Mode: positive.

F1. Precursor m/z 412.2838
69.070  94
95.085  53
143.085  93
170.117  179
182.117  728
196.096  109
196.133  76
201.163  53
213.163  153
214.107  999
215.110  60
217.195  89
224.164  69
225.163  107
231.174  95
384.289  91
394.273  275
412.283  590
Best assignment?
Ion formula C26H38NO3+; adduct and structure open. Estimated probability 0.99. Observed at 9.2 min.
Annotated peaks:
- 69.070 C5H9+
- 95.085 C7H11+
- 143.085 C11H11+
- 170.117 C9H16NO2+
- 182.117 C10H16NO2+
- 196.096 C10H14NO3+
- 196.133 C11H18NO2+
- 201.163 C15H21+
- 213.163 C16H21+ (loss of C10H17NO3)
- 217.195 C16H25+ (loss of C10H13NO3)
- 224.164 C13H22NO2+ (loss of C13H16O)
- 225.163 C17H21+ (loss of C9H17NO3)
- 231.174 C16H23O+ (loss of C10H15NO2)
- 384.289 C25H38NO2+ (loss of CO)
- 394.273 C26H36NO2+ (loss of H2O)
- 412.283 C26H38NO3+ precursor

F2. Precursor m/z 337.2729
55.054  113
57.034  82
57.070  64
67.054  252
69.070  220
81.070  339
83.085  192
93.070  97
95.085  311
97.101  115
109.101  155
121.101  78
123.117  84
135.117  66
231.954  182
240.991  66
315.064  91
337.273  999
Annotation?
A weak lead: MG 18:2, C21H38O4, [M+H-H2O]+. Estimated probability 0.68. Observed at 9.2 min.
Annotated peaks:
- 55.054 C4H7+
- 57.034 C3H5O+
- 57.070 C4H9+
- 67.054 C5H7+
- 69.070 C5H9+
- 81.070 C6H9+
- 83.085 C6H11+
- 93.070 C7H9+
- 95.085 C7H11+
- 97.101 C7H13+
- 109.101 C8H13+
- 121.101 C9H13+
- 123.117 C9H15+
- 135.117 C10H15+
- 337.273 C21H37O3+ precursor

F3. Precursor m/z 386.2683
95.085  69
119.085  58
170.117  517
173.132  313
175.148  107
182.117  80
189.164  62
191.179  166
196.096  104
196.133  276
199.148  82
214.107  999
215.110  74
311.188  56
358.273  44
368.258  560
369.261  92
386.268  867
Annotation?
C24H36NO3+; most likely C24H35NO3 as [M+H]+. No structure assigned. Estimated probability 0.92. Observed at 9.2 min.
Annotated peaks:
- 95.085 C7H11+
- 119.085 C9H11+
- 170.117 C9H16NO2+
- 173.132 C13H17+
- 175.148 C13H19+
- 182.117 C10H16NO2+
- 189.164 C14H21+ (loss of C10H15NO3)
- 191.179 C14H23+ (loss of C10H13NO3)
- 196.096 C10H14NO3+ (loss of C14H22)
- 196.133 C11H18NO2+ (loss of C13H18O)
- 199.148 C15H19+ (loss of C9H17NO3)
- 358.273 C23H36NO2+ (loss of CO)
- 368.258 C24H34NO2+ (loss of H2O)
- 386.268 C24H36NO3+ precursor

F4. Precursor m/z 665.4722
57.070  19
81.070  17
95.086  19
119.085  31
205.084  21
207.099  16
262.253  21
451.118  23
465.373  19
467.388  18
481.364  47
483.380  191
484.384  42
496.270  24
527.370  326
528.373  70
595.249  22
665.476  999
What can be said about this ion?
Small ions: 119.085 C9H11+, 95.086 C7H11+, 81.070 C6H9+, 57.070 C4H9+. Formula: undetermined. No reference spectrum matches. Observed at 9.3 min.

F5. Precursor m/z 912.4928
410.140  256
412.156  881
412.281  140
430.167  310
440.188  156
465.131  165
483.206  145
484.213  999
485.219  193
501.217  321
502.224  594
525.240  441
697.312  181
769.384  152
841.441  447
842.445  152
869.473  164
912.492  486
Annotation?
Formula: undetermined. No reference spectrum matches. Observed at 9.3 min.

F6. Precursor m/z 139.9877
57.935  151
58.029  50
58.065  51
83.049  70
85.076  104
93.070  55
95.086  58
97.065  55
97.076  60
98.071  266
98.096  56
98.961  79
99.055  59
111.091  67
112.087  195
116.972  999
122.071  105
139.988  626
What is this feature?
Formula: undetermined. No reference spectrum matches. Observed at 9.3 min.

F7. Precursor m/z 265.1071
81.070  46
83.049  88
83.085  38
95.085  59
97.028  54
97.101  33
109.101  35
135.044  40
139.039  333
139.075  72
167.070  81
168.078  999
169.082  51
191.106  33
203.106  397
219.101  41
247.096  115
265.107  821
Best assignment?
Tentatively COc1cc(C(C)C2OC(=O)C=C2C)oc(=O)c1C or a related isomer (C14H16O5, [M+H]+). Estimated probability 0.51. Observed at 9.3 min.
Annotated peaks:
- 81.070 C6H9+ (loss of C8H8O5)
- 83.049 C5H7O+ (loss of C9H10O4)
- 95.085 C7H11+ (loss of C7H6O5)
- 97.028 C5H5O2+ (loss of C9H12O3)
- 135.044 C8H7O2+ (loss of C6H10O3)
- 139.039 C7H7O3+ (loss of C7H10O2)
- 139.075 C8H11O2+ (loss of C6H6O3)
- 167.070 C9H11O3+ (loss of C5H6O2)
- 168.078 C9H12O3+•
- 203.106 C13H15O2+ (loss of CH2O3)
- 219.101 C13H15O3+ (loss of CH2O2)
- 247.096 C14H15O4+ (loss of H2O)
- 265.107 C14H17O5+ precursor
Ranked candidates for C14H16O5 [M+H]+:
- 31% COc1cc(C(C)C2OC(=O)C=C2C)oc(=O)c1C
- 69% none of these

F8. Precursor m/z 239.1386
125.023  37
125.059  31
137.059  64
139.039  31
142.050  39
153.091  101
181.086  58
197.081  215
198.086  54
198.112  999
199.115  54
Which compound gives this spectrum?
Best ion formula, uncertain: C12H19N2O3+. Estimated probability 0.87. Observed at 9.4 min.
Annotated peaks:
- 137.059 C8H9O2+ (loss of C4H10N2O)
- 153.091 C9H13O2+ (loss of C3H6N2O)
- 181.086 C10H13O3+ (loss of C2H6N2)
- 198.112 C10H16NO3+ (loss of C2H3N)

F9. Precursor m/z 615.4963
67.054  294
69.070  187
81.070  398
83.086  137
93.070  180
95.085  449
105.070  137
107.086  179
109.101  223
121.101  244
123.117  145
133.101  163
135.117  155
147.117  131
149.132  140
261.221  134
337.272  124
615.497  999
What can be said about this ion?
C39H67O5+; most likely C39H66O5 as [M+H]+. No structure assigned. Estimated probability 0.82. Observed at 9.4 min.
Annotated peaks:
- 67.054 C5H7+
- 69.070 C5H9+
- 81.070 C6H9+
- 83.086 C6H11+
- 93.070 C7H9+
- 95.085 C7H11+
- 105.070 C8H9+
- 107.086 C8H11+
- 109.101 C8H13+
- 121.101 C9H13+
- 123.117 C9H15+
- 133.101 C10H13+
- 135.117 C10H15+
- 147.117 C11H15+
- 149.132 C11H17+
- 261.221 C18H29O+
- 337.272 C21H37O3+
- 615.497 C39H67O5+ precursor

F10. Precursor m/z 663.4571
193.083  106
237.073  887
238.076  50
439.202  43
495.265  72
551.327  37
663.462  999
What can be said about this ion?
Best ion formula, uncertain: C40H64NaO6+. This ion alone may not settle the call. Estimated probability 0.77. Observed at 9.4 min.
Annotated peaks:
- 193.083 C9H14NaO3+
- 237.073 C10H14NaO5+
- 663.462 C40H64NaO6+ precursor

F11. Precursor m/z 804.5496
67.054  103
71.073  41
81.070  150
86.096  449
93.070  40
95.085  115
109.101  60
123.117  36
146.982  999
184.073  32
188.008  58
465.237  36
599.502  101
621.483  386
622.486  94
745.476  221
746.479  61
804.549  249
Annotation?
A weak lead: PC 36:4, C44H80NO8P, [M+Na]+. Estimated probability 0.60. Observed at 9.4 min.
Annotated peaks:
- 67.054 C5H7+
- 81.070 C6H9+
- 86.096 C5H12N+
- 95.085 C7H11+
- 109.101 C8H13+
- 146.982 C2H5NaO4P+
- 188.008 C4H8NNaO4P+
- 745.476 C41H71NaO8P+ (loss of C3H9N)
- 804.549 C44H80NNaO8P+ precursor

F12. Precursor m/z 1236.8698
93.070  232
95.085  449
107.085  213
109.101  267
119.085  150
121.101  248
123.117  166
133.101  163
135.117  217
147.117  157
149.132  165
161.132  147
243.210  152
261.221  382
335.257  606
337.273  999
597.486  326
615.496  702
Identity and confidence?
Small ions: 161.132 C12H17+, 149.132 C11H17+, 147.117 C11H15+, 135.117 C10H15+, 133.101 C10H13+, 123.117 C9H15+, 121.101 C9H13+, 119.085 C9H11+, 109.101 C8H13+, 107.085 C8H11+, 95.085 C7H11+, 93.070 C7H9+. Formula: undetermined. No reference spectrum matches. Observed at 9.4 min.

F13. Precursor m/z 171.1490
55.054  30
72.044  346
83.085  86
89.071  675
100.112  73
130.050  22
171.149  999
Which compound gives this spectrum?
[M+H]+ of C9H18N2O; best candidate, uncertain: 3-Cyclohexyl-1,1-dimethylurea, CN(C)C(=O)NC1CCCCC1. Estimated probability 0.65. Observed at 9.4 min.
Annotated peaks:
- 55.054 C4H7+ (loss of C5H12N2O)
- 72.044 C3H6NO+ (loss of C6H13N)
- 83.085 C6H11+ (loss of C3H8N2O)
- 89.071 C3H9N2O+ (loss of C6H10)
- 100.112 C6H14N+ (loss of C3H5NO)
- 171.149 C9H19N2O+ precursor
Ranked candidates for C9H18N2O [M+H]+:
- 65% 3-Cyclohexyl-1,1-dimethylurea, CN(C)C(=O)NC1CCCCC1
- 35% none of these

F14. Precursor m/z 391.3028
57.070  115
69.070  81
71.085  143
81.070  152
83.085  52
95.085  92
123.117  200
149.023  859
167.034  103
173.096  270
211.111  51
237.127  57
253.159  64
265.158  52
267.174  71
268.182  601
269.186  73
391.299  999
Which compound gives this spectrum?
Small ions: 123.117 C9H15+, 95.085 C7H11+, 83.085 C6H11+, 81.070 C6H9+, 71.085 C5H11+, 69.070 C5H9+, 57.070 C4H9+. Formula: undetermined. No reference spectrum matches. Observed at 9.4 min.

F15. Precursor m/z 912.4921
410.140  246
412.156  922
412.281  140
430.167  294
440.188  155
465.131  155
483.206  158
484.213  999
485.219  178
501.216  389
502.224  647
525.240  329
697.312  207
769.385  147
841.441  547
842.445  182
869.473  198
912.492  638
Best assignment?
Formula: undetermined. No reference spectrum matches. Observed at 9.5 min.

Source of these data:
Species: Alternaria
Mass spectrometer: Q Exactive
Preparation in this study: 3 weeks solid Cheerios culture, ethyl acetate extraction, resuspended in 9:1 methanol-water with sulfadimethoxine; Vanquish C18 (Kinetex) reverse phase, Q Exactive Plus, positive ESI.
Time: 3 weeks
Method: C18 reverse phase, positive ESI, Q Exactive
Extract: ethyl acetate
Material: fungal culture extract
Data set: Chemical and Genetic Fungal Diversity
Tags: LCMS, ALTERNARIA
